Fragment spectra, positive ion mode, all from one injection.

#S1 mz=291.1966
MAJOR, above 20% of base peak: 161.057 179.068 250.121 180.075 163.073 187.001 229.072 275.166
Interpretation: The ion is C18H27O3+. A better scan would help confirm this. Much of the strong signal is not assigned to this ion. RT 2.0 min.

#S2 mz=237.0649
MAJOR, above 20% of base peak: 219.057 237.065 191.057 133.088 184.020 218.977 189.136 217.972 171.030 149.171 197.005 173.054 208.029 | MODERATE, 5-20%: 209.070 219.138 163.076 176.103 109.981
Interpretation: Best ion formula, uncertain: C14H9N2O2+. May be an in-source fragment. Much of the strong signal is not assigned to this ion. RT 1.2 min.

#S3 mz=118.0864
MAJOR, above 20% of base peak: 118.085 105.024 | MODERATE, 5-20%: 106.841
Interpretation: Best ion formula, uncertain: C5H12NO2+. A better scan would help confirm this. RT 1.5 min.

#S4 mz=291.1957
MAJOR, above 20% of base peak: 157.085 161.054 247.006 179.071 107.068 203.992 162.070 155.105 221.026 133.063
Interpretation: [M+H]+ of C18H26O3; best candidate, uncertain: Octinoxate, CCCCC(CC)COC(=O)C=Cc1ccc(OC)cc1. Much of the strong signal is not assigned to this ion. RT 1.6 min.

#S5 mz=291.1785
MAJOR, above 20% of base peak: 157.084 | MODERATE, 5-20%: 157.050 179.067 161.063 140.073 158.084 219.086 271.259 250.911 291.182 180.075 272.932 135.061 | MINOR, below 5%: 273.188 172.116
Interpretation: Best ion formula, uncertain: C12H28NaO6+. Another ion of the same compound would help confirm this. RT 0.9 min.
Annotated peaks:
  157.084 C6H14NaO3+
  219.086 C7H16NaO6+

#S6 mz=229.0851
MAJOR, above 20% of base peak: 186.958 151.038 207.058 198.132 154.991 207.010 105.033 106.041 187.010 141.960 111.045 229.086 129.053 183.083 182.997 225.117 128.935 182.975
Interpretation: Best ion formula, uncertain: C14H13O3+. A better scan would help confirm this. Much of the strong signal is not assigned to this ion. RT 1.5 min.

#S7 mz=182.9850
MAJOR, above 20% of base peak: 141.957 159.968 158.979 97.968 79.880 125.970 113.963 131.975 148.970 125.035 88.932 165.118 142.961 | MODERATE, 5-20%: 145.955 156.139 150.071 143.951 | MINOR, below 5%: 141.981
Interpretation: Reads as inorganic or metal-containing ion. A better scan would help confirm this. RT 1.5 min.

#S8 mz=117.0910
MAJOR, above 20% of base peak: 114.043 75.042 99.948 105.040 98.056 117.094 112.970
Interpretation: Ion C6H13O2+, likely [M+H]+ of C6H12O2; structure open. Much of the strong signal is not assigned to this ion. RT 1.0 min.

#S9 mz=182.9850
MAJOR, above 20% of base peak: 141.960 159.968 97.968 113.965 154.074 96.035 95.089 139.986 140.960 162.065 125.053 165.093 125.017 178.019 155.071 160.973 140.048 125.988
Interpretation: Reads as inorganic or metal-containing ion. A better scan would help confirm this. RT 0.9 min.

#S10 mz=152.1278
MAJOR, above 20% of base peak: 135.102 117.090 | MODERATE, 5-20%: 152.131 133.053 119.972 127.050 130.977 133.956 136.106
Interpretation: Best ion formula, uncertain: C6H18NO3+. RT 1.0 min.
Annotated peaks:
  117.090 C6H13O2+
  135.102 C6H15O3+

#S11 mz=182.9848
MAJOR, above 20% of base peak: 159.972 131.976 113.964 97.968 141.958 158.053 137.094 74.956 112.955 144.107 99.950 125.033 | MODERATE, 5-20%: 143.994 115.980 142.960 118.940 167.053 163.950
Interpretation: Reads as inorganic or metal-containing ion. A better scan would help confirm this. RT 2.1 min.

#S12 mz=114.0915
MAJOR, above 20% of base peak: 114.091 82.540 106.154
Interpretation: The ion is C6H12NO+. A better scan would help confirm this. RT 1.5 min.

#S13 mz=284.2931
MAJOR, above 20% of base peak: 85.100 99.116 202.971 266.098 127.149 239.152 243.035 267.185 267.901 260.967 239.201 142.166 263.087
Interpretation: Best ion formula, uncertain: C18H38NO+. A better scan would help confirm this. Much of the strong signal is not assigned to this ion. RT 1.9 min.

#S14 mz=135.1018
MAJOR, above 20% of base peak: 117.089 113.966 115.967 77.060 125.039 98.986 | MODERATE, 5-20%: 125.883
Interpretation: Best ion formula, uncertain: C6H15O3+. RT 0.9 min.

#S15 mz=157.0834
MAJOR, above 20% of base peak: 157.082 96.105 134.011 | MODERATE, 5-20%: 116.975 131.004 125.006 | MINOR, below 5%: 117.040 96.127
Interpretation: Best ion formula, uncertain: C6H14NaO3+. Another ion of the same compound would help confirm this. RT 2.0 min.

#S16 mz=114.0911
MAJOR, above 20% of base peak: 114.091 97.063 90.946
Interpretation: The ion is C6H12NO+. A better scan would help confirm this. RT 1.8 min.

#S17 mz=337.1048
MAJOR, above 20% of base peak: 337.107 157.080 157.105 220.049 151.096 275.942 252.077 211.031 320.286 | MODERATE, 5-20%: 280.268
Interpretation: The ion is C18H18NaO5+. Another ion of the same compound would help confirm this. RT 1.1 min.

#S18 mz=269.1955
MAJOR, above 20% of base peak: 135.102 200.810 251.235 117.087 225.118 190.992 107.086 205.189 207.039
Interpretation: Possibly a dimer of the ion at 135.102. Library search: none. No formula scored well. Low-mass fragments fit 135.102 C6H15O3+, 107.086 C8H11+. RT 1.1 min.

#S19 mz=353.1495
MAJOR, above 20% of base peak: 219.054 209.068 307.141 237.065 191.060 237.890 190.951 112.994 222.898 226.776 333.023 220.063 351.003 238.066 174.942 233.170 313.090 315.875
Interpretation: Ion C20H21N2O4+, likely [M+H]+ of C20H20N2O4; structure open. RT 0.8 min.

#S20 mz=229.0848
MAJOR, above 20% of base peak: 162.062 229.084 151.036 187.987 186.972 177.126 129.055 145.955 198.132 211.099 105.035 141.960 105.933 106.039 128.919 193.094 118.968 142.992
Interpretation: The ion is C14H13O3+. A better scan would help confirm this. Much of the strong signal is not assigned to this ion. RT 1.0 min.

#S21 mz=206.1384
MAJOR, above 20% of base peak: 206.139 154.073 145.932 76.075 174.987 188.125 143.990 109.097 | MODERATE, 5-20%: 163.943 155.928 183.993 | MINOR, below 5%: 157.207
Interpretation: Best ion formula, uncertain: C9H20NO4+. Much of the strong signal is not assigned to this ion. RT 1.1 min.

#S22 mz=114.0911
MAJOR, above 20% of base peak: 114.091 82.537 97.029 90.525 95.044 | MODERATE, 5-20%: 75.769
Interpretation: The ion is C6H12NO+. A better scan would help confirm this. Much of the strong signal is not assigned to this ion. RT 1.9 min.

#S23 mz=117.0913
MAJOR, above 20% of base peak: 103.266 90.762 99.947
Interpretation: Best ion formula, uncertain: C6H13O2+. A better scan would help confirm this. Much of the strong signal is not assigned to this ion. RT 0.8 min.

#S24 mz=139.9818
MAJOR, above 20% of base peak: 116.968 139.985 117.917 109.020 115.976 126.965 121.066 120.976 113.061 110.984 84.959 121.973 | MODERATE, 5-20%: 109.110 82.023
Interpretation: Reads as inorganic or metal-containing ion. A better scan would help confirm this. RT 1.9 min.

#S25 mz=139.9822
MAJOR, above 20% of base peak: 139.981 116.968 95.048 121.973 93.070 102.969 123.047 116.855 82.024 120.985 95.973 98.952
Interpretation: Reads as inorganic or metal-containing ion. A better scan would help confirm this. RT 1.6 min.

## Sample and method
Species named by the depositors: Homo sapiens
Mass spectrometer: maXis
Study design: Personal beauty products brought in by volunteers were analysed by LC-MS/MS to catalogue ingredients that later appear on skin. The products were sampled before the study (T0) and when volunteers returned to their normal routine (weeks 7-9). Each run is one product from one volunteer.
Preparation in this study: Products extracted in 50:50 ethanol/water, dried, resuspended with internal standards (fluconazole, amitriptyline); UPLC C18 column, maXis Q-TOF, positive ESI, data-dependent MS/MS, m/z 80-2000.
This injection: method: UPLC-Q-TOF maXis positive mode; material: personal beauty product
Dataset: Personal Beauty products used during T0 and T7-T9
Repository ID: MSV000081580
